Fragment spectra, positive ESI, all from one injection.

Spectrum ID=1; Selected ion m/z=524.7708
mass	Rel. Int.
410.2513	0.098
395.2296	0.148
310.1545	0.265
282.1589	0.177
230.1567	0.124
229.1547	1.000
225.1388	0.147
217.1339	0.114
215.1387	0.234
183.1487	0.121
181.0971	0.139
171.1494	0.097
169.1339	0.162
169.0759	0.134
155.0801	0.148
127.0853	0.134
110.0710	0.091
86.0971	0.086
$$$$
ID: By mass alone: 86.0971 C5H12N+. Eluted at 3.9 min.

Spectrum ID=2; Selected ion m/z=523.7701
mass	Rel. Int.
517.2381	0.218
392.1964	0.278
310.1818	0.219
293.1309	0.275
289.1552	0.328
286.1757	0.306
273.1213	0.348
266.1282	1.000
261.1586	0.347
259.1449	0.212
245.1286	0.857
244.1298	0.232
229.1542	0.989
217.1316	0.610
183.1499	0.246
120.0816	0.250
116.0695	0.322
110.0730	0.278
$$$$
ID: By mass alone: 116.0695 C5H10NO2+. Eluted at 5.0 min.

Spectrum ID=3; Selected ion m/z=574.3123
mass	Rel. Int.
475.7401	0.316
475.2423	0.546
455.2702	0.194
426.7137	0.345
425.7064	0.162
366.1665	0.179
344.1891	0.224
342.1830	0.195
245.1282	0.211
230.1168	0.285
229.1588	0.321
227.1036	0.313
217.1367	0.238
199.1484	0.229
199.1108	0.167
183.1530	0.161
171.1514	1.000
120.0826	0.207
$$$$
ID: By mass alone: 171.1514 C9H19N2O+. Eluted at 4.1 min.

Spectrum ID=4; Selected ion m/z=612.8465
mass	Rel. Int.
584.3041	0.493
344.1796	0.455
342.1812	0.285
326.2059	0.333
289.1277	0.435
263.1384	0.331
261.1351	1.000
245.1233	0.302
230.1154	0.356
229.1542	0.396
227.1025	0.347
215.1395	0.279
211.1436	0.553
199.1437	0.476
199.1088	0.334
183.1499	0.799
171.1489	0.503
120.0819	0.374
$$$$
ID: No annotation. Eluted at 4.4 min.

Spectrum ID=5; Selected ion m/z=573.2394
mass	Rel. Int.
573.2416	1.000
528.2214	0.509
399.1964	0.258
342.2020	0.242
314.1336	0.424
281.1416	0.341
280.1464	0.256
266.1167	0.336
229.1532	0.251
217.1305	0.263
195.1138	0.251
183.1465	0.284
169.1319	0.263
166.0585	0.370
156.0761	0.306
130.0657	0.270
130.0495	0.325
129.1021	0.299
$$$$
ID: Ion C28H34N6NaO6+, likely [M+Na]+ of C28H34N6O6; structure open. Likely class: Carboxylic acids and derivatives. Another ion of the same compound would help confirm this. (p = 0.87). Eluted at 5.2 min.
Annotated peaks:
  129.1021 C6H13N2O+
  130.0495 C5H8NO3+
  130.0657 C9H8N+
  183.1465 C8H20N2NaO+
  280.1464 C17H18N3O+
  528.2214 C27H31N5NaO5+ (CH3NO lost)
  573.2416 precursor

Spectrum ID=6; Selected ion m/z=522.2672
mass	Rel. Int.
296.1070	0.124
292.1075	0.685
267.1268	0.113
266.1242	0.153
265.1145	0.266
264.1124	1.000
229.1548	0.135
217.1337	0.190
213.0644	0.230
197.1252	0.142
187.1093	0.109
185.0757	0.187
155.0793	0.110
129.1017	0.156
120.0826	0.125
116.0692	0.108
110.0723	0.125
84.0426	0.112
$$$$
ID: By mass alone: 116.0692 C5H10NO2+. Eluted at 5.1 min.

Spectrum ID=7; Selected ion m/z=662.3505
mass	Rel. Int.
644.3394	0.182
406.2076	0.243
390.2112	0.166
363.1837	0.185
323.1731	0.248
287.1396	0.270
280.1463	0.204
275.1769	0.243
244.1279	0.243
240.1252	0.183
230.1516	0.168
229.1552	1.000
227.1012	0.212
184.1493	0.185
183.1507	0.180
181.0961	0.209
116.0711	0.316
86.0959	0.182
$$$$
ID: Mass differences fit H2O to 644.3394. By mass alone: 116.0711 C5H10NO2+, 86.0959 C5H12N+. Commonly read as 86.0959 (leucine or isoleucine immonium), though other structures fit. Eluted at 5.1 min.

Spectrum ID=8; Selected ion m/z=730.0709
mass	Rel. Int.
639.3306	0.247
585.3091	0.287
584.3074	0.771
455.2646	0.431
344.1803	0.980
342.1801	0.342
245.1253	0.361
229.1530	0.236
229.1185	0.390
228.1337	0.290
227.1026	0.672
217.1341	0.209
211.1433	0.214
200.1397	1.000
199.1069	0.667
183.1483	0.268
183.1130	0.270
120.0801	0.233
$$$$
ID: No annotation. Eluted at 4.7 min.

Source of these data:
Source given for the study: environmental samples
Acquired on: maXis
Preparation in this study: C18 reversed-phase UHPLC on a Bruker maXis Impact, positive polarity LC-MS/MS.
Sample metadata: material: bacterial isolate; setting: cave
Data set: Cave Bacteria Metabolic Profiling
Keywords: Cave Bacteria
Accession: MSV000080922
